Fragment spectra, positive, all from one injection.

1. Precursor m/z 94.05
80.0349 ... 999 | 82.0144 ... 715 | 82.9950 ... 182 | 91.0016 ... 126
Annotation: Likely magnesium adduct ion: MgC4H8N+. RT = 6.2 min

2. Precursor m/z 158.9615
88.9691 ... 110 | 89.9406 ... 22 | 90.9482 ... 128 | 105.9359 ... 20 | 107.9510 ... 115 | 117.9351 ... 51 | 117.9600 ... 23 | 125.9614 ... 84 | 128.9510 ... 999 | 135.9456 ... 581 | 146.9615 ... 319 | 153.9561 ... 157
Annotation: Reads as inorganic or metal-containing ion. RT = 6.2 min

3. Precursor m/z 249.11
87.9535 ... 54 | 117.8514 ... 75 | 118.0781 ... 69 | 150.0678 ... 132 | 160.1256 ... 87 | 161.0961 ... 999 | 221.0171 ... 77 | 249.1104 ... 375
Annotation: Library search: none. No formula scored well. RT = 6.3 min

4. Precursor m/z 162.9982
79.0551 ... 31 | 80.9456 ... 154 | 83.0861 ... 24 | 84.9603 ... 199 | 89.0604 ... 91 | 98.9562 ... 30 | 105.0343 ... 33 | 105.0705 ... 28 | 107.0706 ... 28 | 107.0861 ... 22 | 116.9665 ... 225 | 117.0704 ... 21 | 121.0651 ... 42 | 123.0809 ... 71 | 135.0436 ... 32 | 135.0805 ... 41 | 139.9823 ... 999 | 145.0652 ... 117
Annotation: Reads as inorganic or metal-containing ion. RT = 6.3 min

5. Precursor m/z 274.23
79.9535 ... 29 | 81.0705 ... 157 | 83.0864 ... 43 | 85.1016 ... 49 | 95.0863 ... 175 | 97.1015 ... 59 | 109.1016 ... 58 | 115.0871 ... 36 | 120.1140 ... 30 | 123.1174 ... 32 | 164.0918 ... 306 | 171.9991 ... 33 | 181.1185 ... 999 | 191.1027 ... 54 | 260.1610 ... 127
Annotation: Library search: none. No formula scored well. Small ions: 109.1016 C8H13+, 97.1015 C7H13+, 95.0863 C7H11+, 81.0705 C6H9+. RT = 6.3 min

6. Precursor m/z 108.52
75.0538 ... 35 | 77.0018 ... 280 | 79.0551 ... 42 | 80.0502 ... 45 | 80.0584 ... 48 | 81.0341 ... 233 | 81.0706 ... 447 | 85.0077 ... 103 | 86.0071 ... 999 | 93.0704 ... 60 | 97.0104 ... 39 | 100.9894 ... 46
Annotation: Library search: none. No formula scored well. RT = 6.4 min

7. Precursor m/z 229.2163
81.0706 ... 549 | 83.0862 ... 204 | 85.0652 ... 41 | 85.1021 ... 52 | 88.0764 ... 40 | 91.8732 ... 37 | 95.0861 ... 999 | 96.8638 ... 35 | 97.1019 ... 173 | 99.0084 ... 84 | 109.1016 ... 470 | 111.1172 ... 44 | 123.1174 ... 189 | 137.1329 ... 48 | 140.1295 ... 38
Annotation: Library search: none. No formula scored well. Small ions: 97.1019 C7H13+, 85.1021 C6H13+, 83.0862 C6H11+. RT = 6.4 min

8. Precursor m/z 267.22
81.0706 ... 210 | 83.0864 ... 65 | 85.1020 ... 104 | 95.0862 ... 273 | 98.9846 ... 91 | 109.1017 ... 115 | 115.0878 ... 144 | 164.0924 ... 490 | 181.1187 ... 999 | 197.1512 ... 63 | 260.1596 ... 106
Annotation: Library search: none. No formula scored well. Small ions: 115.0878 C5H11N2O+. RT = 6.4 min

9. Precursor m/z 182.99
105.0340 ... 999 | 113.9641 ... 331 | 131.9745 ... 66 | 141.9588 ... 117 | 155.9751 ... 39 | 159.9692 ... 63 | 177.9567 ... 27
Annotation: Reads as inorganic or metal-containing ion. RT = 6.5 min

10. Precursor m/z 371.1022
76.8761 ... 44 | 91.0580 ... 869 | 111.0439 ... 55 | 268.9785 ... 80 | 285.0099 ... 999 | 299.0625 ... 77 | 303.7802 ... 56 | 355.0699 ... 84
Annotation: Reads as siloxane background ion. RT = 6.5 min

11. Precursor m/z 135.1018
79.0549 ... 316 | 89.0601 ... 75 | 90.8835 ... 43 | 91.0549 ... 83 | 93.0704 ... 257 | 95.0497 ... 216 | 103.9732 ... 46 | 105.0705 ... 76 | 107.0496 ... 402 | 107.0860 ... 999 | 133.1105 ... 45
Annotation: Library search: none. No formula scored well. Small ions: 89.0601 C4H9O2+. RT = 6.6 min

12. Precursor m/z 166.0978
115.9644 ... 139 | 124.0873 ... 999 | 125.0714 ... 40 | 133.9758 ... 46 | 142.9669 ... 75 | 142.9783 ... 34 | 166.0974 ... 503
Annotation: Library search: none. No formula scored well. RT = 6.6 min

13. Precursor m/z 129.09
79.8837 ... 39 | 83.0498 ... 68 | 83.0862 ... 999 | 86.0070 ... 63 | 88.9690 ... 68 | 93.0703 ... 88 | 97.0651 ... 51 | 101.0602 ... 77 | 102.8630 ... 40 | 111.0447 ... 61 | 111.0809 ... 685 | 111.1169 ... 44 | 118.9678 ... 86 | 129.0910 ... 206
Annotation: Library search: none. No formula scored well. Small ions: 83.0862 C6H11+. RT = 6.6 min

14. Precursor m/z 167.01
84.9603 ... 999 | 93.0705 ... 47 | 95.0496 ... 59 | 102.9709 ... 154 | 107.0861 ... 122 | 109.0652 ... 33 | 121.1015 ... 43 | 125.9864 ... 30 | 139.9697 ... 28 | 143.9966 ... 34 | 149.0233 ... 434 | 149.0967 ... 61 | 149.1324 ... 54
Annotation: Reads as inorganic or metal-containing ion. RT = 6.6 min

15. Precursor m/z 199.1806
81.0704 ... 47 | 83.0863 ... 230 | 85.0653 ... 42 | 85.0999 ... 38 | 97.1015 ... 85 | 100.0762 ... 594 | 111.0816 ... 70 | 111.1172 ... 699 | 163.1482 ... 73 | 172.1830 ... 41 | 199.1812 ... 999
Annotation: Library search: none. No formula scored well. Small ions: 111.1172 C8H15+, 97.1015 C7H13+, 83.0863 C6H11+, 81.0704 C6H9+. RT = 6.6 min

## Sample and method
Instrument: Q Exactive
Preparation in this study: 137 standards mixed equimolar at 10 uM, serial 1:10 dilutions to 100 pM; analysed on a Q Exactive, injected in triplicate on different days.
Material: mixture of 137 standard compounds
Dose: 10 nM
Run type: standard
Method: Q Exactive
Project: 137 Standarts QE No Background
MassIVE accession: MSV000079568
